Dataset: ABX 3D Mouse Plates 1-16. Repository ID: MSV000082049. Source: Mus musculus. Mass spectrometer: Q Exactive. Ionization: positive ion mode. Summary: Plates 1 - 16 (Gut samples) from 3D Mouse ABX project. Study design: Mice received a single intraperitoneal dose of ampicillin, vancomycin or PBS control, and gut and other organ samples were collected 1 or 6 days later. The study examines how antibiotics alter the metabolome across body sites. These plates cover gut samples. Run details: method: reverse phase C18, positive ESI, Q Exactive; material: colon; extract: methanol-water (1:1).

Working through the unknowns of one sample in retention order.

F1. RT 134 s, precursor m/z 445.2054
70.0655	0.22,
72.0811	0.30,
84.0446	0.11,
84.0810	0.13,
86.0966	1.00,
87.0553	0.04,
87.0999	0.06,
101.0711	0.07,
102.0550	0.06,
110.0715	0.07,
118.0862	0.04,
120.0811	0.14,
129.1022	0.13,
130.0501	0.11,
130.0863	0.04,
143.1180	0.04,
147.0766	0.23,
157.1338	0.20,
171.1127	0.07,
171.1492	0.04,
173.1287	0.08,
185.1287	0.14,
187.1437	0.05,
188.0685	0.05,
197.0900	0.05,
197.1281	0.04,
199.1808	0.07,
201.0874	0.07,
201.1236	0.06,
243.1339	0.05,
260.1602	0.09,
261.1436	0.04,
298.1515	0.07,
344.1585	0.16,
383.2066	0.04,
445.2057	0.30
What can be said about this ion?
Tentatively Ile-Gln-Tyr, CCC(C)C(N)C(=O)NC(CCC(N)=O)C(=O)NC(Cc1ccc(O)cc1)C(=O)O or a related isomer (C20H30N4O6, [M+Na]+). This ion alone may not settle the call.

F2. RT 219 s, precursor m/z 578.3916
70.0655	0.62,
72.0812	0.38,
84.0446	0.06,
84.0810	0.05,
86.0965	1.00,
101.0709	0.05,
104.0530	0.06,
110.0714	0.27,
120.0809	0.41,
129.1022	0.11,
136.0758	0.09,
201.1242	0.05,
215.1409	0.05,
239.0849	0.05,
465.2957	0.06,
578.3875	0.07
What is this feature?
Fragments with one fitting formula: 120.0809 C8H10N+, 86.0965 C5H12N+, 70.0655 C4H8N+. Tentative formulas, best first: C30H52N5O6+ (score 0.40, explains 92%).

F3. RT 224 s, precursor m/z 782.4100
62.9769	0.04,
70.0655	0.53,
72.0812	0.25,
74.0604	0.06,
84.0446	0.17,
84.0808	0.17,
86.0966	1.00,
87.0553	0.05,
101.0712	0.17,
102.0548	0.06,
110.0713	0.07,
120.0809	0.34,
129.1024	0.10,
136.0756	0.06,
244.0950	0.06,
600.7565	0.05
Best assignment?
Fragments with one fitting formula: 120.0809 C8H10N+, 86.0966 C5H12N+, 70.0655 C4H8N+.

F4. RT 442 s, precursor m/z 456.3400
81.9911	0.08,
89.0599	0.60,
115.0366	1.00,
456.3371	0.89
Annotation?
Ion formula probably C24H48NaO6+. The selected precursor is its M+1 isotope peak.

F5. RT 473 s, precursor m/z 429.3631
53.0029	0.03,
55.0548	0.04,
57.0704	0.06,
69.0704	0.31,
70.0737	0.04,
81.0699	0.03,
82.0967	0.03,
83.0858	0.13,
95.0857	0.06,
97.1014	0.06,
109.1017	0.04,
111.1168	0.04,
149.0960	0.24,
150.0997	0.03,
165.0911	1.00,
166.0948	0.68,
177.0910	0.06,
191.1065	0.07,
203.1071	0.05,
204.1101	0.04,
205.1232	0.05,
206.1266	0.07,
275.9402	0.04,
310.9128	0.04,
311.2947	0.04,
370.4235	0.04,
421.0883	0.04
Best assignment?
Fragments with one fitting formula: 95.0857 C7H11+, 83.0858 C6H11+, 69.0704 C5H9+.
